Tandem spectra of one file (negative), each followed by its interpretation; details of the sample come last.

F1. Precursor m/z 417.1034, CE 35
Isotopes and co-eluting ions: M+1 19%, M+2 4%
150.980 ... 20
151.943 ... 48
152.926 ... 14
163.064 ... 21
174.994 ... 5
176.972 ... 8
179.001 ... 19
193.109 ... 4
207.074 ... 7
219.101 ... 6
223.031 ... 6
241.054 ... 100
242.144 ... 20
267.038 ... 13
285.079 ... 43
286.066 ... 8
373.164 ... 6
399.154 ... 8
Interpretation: Ion formula C17H21O12-; adduct and structure open. This scan alone may not settle the call. Much of the strong signal is not assigned to this ion. Eluted at 2094 s.

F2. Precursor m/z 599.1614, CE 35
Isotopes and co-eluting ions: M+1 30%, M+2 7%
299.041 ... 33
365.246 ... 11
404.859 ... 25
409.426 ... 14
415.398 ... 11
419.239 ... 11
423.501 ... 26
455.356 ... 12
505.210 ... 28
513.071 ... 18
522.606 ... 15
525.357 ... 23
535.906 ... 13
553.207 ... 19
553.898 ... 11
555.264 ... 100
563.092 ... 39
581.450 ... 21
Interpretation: Tentative composition C26H31O16-. Much of the strong signal is not assigned to this ion. Eluted at 2075 s.

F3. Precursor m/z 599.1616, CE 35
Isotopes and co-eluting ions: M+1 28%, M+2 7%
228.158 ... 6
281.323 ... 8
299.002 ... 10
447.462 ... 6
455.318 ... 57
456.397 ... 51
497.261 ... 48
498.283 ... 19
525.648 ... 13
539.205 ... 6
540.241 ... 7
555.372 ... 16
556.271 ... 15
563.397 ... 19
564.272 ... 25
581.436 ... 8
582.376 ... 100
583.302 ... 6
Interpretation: Tentative composition C26H31O16-. Much of the strong signal is not assigned to this ion. Eluted at 2085 s.

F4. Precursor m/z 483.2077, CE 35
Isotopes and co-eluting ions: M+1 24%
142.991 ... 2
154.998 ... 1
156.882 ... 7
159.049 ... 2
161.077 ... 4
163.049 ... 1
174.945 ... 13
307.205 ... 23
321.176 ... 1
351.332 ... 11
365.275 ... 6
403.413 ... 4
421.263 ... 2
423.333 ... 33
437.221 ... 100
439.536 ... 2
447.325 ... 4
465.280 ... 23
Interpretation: Ion formula C20H35O13-; adduct and structure open. This scan alone may not settle the call. Much of the strong signal is not assigned to this ion. Eluted at 2118 s.

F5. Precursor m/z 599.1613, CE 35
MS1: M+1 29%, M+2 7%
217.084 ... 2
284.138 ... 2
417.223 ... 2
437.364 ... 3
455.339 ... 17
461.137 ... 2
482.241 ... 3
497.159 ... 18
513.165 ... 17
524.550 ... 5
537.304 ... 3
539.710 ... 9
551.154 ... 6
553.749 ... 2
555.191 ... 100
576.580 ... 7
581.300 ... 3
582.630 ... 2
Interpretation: Tentative composition C26H31O16-. This scan alone may not settle the call. Much of the strong signal is not assigned to this ion. Eluted at 2082 s.

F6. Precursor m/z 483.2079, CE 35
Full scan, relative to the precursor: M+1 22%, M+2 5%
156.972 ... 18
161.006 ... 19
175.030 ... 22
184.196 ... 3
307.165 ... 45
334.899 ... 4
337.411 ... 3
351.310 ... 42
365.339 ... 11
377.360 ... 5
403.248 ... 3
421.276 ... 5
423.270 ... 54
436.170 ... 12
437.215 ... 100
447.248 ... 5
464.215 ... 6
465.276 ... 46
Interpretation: Ion formula C20H35O13-; adduct and structure open. This scan alone may not settle the call. Much of the strong signal is not assigned to this ion. Eluted at 2110 s.

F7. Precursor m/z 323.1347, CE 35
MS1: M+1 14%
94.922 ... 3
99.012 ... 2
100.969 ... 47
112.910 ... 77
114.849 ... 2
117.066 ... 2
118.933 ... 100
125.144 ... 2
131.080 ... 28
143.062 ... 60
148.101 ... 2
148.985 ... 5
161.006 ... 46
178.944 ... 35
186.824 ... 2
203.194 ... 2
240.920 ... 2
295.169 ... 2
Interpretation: Ion formula C13H23O9-; adduct and structure open. This scan alone may not settle the call. Much of the strong signal is not assigned to this ion. Eluted at 2076 s.

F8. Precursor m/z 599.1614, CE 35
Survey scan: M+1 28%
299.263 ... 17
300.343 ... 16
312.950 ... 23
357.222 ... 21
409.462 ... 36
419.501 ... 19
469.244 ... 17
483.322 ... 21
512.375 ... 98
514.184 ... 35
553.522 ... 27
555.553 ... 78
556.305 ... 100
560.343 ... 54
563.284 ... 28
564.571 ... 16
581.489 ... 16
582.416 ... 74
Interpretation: Tentative composition C26H31O16-. Much of the strong signal is not assigned to this ion. Eluted at 2100 s.

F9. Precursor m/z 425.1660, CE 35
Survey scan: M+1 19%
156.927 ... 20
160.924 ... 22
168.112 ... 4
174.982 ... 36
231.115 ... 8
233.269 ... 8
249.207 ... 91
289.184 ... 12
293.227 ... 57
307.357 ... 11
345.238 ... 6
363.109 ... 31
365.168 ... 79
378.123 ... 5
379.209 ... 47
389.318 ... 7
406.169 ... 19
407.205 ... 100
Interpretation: Tentative composition C17H29O12-. This scan alone may not settle the call. Much of the strong signal is not assigned to this ion. Eluted at 2101 s.

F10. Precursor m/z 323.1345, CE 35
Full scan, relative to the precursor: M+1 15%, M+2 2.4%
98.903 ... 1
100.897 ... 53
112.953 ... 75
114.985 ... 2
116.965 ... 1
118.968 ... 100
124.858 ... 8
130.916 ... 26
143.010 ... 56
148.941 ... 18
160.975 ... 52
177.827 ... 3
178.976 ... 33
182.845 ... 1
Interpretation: Ion formula C13H23O9-; adduct and structure open. This scan alone may not settle the call. Much of the strong signal is not assigned to this ion. Eluted at 2079 s.

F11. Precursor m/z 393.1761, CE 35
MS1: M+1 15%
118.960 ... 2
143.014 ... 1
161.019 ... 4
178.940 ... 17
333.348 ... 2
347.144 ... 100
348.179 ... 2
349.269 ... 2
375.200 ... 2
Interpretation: Ion formula C17H29O10-; adduct and structure open. This scan alone may not settle the call. Much of the strong signal is not assigned to this ion. Eluted at 2072 s.

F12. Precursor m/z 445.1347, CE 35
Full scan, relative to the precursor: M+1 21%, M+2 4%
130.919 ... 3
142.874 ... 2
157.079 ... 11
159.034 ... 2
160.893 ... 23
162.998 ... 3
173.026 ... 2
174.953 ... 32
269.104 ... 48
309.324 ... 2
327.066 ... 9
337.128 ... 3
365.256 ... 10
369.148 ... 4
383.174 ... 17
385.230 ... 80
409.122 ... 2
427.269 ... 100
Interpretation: Ion formula C19H25O12-; adduct and structure open. This scan alone may not settle the call. Much of the strong signal is not assigned to this ion. Eluted at 2058 s.

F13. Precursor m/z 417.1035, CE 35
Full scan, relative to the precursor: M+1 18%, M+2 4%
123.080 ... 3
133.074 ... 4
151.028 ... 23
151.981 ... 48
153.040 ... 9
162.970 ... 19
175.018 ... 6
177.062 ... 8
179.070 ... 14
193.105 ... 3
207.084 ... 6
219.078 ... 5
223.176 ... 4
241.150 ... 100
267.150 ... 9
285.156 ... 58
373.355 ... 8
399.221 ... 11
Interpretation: Ion formula C17H21O12-; adduct and structure open. This scan alone may not settle the call. Much of the strong signal is not assigned to this ion. Eluted at 2090 s.

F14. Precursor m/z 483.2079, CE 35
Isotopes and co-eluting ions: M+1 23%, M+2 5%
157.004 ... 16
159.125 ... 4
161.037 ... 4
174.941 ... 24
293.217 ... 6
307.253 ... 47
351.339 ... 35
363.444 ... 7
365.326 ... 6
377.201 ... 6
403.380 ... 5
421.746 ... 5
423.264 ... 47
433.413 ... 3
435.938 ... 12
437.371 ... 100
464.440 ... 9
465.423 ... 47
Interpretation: Ion formula C20H35O13-; adduct and structure open. This scan alone may not settle the call. Much of the strong signal is not assigned to this ion. Eluted at 2114 s.

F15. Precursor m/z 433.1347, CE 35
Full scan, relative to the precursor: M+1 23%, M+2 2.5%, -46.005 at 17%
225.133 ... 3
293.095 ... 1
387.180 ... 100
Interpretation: Tentative composition C18H25O12-. This scan alone may not settle the call. Much of the strong signal is not assigned to this ion. Eluted at 2114 s.

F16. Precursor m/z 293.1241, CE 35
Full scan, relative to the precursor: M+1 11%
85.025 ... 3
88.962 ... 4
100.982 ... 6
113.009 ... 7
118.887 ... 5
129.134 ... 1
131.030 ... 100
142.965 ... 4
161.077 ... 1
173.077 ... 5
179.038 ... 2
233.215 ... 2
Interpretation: Ion formula C12H21O8-; adduct and structure open. This scan alone may not settle the call. Much of the strong signal is not assigned to this ion. Eluted at 2119 s.

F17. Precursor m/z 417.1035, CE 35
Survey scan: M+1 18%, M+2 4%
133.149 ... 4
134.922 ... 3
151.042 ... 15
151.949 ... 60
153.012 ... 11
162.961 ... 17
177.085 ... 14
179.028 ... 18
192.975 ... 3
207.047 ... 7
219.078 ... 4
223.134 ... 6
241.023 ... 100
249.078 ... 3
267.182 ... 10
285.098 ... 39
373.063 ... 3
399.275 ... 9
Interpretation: Ion formula C17H21O12-; adduct and structure open. This scan alone may not settle the call. Much of the strong signal is not assigned to this ion. Eluted at 2086 s.

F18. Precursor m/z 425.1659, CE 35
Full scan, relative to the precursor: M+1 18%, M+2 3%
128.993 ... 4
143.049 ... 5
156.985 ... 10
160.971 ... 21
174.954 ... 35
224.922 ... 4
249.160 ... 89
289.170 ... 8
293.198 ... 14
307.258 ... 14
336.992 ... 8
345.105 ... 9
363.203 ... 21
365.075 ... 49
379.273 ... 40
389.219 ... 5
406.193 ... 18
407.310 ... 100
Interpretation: Tentative composition C17H29O12-. This scan alone may not settle the call. Much of the strong signal is not assigned to this ion. Eluted at 2105 s.

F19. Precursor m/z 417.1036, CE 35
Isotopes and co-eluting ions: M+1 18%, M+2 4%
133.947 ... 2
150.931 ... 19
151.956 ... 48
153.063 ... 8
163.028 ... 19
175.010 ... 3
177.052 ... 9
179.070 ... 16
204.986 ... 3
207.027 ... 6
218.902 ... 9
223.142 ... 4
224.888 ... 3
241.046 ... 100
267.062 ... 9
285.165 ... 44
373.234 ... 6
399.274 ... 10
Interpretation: Ion formula C17H21O12-; adduct and structure open. This scan alone may not settle the call. Much of the strong signal is not assigned to this ion. Eluted at 2084 s.

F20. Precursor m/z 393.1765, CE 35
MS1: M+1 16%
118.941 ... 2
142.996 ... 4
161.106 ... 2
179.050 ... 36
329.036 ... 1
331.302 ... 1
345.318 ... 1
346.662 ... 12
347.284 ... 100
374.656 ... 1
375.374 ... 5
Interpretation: Ion formula C17H29O10-; adduct and structure open. This scan alone may not settle the call. Much of the strong signal is not assigned to this ion. Eluted at 2068 s.

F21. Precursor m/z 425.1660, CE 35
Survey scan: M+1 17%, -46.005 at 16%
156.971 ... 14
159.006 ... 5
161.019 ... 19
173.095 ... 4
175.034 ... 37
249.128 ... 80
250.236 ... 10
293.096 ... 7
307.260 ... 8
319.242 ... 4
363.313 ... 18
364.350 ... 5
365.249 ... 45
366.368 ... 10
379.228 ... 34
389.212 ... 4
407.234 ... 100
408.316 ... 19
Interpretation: Tentative composition C17H29O12-. Another ion of the same compound would help confirm this. Much of the strong signal is not assigned to this ion. Eluted at 2123 s.

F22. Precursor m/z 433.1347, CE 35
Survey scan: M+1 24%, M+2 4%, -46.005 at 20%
179.010 ... 2
225.117 ... 2
293.189 ... 1
387.095 ... 100 (C16H19O11-)
414.436 ... 1
Interpretation: Tentative composition C18H25O12-. This scan alone may not settle the call. Confidence 0.80. Eluted at 2111 s.

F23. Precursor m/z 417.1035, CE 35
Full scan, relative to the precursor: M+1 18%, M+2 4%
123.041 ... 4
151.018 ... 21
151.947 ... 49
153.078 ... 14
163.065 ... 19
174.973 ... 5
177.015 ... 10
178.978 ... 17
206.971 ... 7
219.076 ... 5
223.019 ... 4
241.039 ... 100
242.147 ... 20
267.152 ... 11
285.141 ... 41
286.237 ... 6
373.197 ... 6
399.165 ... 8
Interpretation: Ion formula C17H21O12-; adduct and structure open. This scan alone may not settle the call. Much of the strong signal is not assigned to this ion. Eluted at 2088 s.

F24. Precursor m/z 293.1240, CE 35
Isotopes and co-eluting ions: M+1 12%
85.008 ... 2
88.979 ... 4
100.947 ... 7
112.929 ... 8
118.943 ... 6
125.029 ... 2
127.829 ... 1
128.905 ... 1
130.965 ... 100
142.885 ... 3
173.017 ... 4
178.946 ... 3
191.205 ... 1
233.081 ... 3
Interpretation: Ion formula C12H21O8-; adduct and structure open. This scan alone may not settle the call. Much of the strong signal is not assigned to this ion. Eluted at 2122 s.

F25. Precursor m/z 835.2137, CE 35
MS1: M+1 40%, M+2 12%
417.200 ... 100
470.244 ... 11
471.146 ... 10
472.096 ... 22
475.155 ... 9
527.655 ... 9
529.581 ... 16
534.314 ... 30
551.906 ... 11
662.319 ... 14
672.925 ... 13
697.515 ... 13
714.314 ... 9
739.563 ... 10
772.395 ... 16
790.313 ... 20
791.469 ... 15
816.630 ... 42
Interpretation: Ion formula C34H43O24-; adduct and structure open. Another ion of the same compound would help confirm this. Much of the strong signal is not assigned to this ion. Eluted at 2094 s.

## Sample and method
Listed for the study as a whole: Petroselinum crispum, blank sample
Mass spectrometer: LTQ-FT (Thermo Fisher Scientific)
Sample: tissue: shoot; treatment: cultivation shelf grown; organism: Petroselinum crispum; cultivar: Paramount
Project: LC-MS analysis of parsley
